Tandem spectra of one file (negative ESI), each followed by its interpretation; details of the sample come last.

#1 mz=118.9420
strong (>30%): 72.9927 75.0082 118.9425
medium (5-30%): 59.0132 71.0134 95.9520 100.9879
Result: Formula: undetermined. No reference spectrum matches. The spectrum may be mixed. tR 1.6 min. Energy setting: 40.

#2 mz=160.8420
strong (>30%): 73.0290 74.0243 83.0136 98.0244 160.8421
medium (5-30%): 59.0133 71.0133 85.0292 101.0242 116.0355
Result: Formula: undetermined. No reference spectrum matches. The spectrum may be mixed. tR 1.7 min. Energy setting: 40.

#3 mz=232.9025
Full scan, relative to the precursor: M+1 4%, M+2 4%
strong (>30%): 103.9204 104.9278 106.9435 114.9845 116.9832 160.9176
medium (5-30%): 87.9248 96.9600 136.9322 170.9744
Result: Reads as inorganic or metal-containing ion. Confidence 0.80. tR 1.6 min. Energy setting: 40.

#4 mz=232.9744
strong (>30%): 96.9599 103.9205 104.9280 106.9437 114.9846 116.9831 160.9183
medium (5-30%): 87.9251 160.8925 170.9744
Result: Reads as inorganic or metal-containing ion. Confidence 0.80. The spectrum may be mixed. tR 1.7 min. Energy setting: 40.

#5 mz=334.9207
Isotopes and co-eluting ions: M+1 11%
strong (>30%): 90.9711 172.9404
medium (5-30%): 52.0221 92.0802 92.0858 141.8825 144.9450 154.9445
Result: Reads as inorganic or metal-containing ion. Confidence 0.80. tR 1.7 min. Energy setting: 40.

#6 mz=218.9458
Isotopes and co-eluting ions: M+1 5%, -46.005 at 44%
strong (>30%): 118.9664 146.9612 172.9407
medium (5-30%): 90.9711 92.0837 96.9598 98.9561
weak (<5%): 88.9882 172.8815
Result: Reads as inorganic or metal-containing ion. Confidence 0.80. tR 1.7 min. Energy setting: 40.

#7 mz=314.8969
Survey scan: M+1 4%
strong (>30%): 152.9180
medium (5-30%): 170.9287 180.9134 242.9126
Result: Reads as inorganic or metal-containing ion. Confidence 0.80. tR 1.6 min. Energy setting: 40.

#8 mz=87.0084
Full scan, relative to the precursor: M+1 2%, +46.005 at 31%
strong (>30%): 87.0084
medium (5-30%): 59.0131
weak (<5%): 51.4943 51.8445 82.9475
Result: The ion is C3H3O3-. This ion alone may not settle the call. tR 1.6 min. Energy setting: 40.

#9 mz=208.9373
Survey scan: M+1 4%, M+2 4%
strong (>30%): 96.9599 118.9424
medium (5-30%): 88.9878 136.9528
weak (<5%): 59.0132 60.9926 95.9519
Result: Reads as inorganic or metal-containing ion. Confidence 0.80. tR 1.7 min. Energy setting: 40.

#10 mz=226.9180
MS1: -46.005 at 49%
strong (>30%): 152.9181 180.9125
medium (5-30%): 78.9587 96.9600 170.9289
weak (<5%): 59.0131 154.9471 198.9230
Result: Reads as inorganic or metal-containing ion. Confidence 0.80. tR 1.7 min. Energy setting: 40.

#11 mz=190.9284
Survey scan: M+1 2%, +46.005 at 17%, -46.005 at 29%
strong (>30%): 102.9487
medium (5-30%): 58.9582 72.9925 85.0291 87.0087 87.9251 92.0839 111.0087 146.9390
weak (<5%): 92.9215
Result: Reads as inorganic or metal-containing ion. Confidence 0.80. tR 1.6 min. Energy setting: 40.

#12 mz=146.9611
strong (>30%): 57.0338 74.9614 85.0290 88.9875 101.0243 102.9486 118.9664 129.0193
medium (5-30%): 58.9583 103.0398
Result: Reads as inorganic or metal-containing ion. This scan alone may not settle the call. Confidence 0.78. The spectrum may be mixed. tR 1.6 min. Energy setting: 40.

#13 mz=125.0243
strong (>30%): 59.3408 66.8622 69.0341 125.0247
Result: The ion is C6H5O3-. This ion alone may not settle the call. tR 1.7 min. Energy setting: 40.

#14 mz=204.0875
strong (>30%): 88.9876 [C2HO4- (loss of C6H13NO)]
medium (5-30%): 58.0290 [C2H4NO- (loss of C6H10O4)] 92.0844 104.9774 114.9517 176.8976 204.0891 [precursor]
Result: Ion formula probably C8H14NO5-. Confidence 0.77. tR 1.5 min. Energy setting: 40.

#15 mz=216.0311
strong (>30%): 96.9600 [HO4S- (loss of C6H10NNa)] 148.0441 [C5H10NO2S- (loss of CHNaO2)] 201.0102
medium (5-30%): 79.9568 80.9650 [HO3S- (loss of C6H10NNaO)] 88.9876 [C2HO4- (loss of C4H10NNaS)] 90.9711 100.0402 [C4H6NO2- (loss of C2H5NaO2S)] 144.9456 216.0333 [precursor]
Result: Ion C6H11NNaO4S-, likely [M-H+HCOONa]- of C5H11NO2S; structure open. This ion alone may not settle the call. Confidence 0.87. tR 1.4 min. Energy setting: 40.

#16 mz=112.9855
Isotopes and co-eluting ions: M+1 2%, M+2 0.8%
strong (>30%): 68.9952 [CF3- (loss of CO2)]
weak (<5%): 112.9857 [precursor]
Result: Likely Trifluoroacetic acid, O=C(O)C(F)(F)F (C2HF3O2, [M-H]-). Confidence 0.70. tR 1.7 min. Energy setting: 40.
Possible structures for C2HF3O2 [M-H]- (probability): Trifluoroacetic acid, O=C(O)C(F)(F)F 0.70; something else 0.30

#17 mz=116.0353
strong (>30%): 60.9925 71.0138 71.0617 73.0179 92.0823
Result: Ion C4H6NO3-, likely [M-H]- of C4H7NO3; structure open. Some main peaks are unassigned, so the spectrum may be mixed. tR 1.7 min. Energy setting: 40.

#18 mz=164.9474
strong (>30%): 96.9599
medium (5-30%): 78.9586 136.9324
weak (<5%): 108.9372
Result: Reads as inorganic or metal-containing ion. Confidence 0.80. The spectrum may be mixed. tR 1.6 min. Energy setting: 40.

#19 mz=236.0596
strong (>30%): 58.9954 [C2H3S- (loss of C6H11NO5)]
medium (5-30%): 110.8542 135.1276 215.1134
Result: Ion formula probably C8H14NO5S-. Confidence 0.61. tR 1.5 min. Energy setting: 40.

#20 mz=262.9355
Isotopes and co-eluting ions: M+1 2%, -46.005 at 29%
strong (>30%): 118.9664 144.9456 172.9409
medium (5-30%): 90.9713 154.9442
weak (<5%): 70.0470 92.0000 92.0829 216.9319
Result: Reads as inorganic or metal-containing ion. Confidence 0.80. tR 1.5 min. Energy setting: 40.

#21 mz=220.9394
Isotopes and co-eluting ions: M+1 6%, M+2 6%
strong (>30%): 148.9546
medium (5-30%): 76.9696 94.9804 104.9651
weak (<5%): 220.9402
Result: Reads as inorganic or metal-containing ion. Confidence 0.80. tR 1.4 min. Energy setting: 40.

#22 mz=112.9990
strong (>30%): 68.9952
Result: The ion is C3HN2O3-. Some main peaks are unassigned, so the spectrum may be mixed. The spectrum may be mixed. tR 1.4 min. Energy setting: 40.

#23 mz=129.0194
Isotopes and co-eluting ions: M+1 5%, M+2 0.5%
strong (>30%): 85.0290 [C4H5O2- (loss of CO2)] 101.0243 [C4H5O3- (loss of CO)] 129.0193 [precursor]
Result: Ion C5H5O4-, likely [M-H]- of C5H6O4; structure open. This scan alone may not settle the call. Confidence 0.92. tR 1.6 min. Energy setting: 40.
Possible structures for C5H6O4 [M-H]- (probability): Citraconic acid, CC(=CC(=O)O)C(=O)O 0.38; 2-methyl-3,4-dioxobutanoic acid, CC(C(=O)O)C(=O)C=O 0.06; O=C1CCC(C(=O)O)O1 0.04; 2,5-dioxopentanoic acid, O=CCCC(=O)C(=O)O 0.04; something else 0.48

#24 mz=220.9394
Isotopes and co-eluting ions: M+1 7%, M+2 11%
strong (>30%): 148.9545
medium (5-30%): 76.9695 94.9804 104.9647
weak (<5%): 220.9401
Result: Reads as inorganic or metal-containing ion. Confidence 0.80. tR 1.8 min. Energy setting: 40.

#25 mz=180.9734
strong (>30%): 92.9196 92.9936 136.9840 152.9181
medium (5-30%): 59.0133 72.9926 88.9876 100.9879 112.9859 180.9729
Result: Reads as inorganic or metal-containing ion. Confidence 0.80. The spectrum may be mixed. tR 1.4 min. Energy setting: 40.

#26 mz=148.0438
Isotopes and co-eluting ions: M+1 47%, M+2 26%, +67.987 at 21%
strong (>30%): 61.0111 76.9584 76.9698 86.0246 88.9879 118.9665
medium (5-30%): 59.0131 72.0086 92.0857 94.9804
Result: Formula: undetermined. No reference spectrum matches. tR 1.5 min. Energy setting: 40.

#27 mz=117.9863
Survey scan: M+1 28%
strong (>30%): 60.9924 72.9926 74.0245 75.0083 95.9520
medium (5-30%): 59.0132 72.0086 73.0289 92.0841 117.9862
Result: The ion is C3HO5-. What was isolated is the M+1 isotope of that ion. tR 1.6 min. Energy setting: 40.

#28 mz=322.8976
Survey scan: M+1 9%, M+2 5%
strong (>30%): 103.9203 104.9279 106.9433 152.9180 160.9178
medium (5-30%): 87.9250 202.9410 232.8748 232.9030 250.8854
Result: Reads as inorganic or metal-containing ion. Confidence 0.80. tR 1.7 min. Energy setting: 40.

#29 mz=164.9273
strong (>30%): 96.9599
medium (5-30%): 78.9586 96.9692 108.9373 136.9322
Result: Reads as inorganic or metal-containing ion. Confidence 0.80. The spectrum may be mixed. tR 1.5 min. Energy setting: 40.

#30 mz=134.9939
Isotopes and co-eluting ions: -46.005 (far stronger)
strong (>30%): 63.0053 75.0084 116.9833 [C3HO5- (loss of H2O)]
medium (5-30%): 59.0132 60.9926 [CHO3- (loss of C2H2O3)] 72.9926 [C2HO3- (loss of CH2O3)] 89.0242 92.0836 115.0210 134.9913
Result: Ion formula probably C3H3O6-. Confidence 0.51. tR 1.4 min. Energy setting: 40.

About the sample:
Sample origin: Canis lupus familiaris
Acquired on: Thermo Q Exactive Orbitrap
Material: serum
This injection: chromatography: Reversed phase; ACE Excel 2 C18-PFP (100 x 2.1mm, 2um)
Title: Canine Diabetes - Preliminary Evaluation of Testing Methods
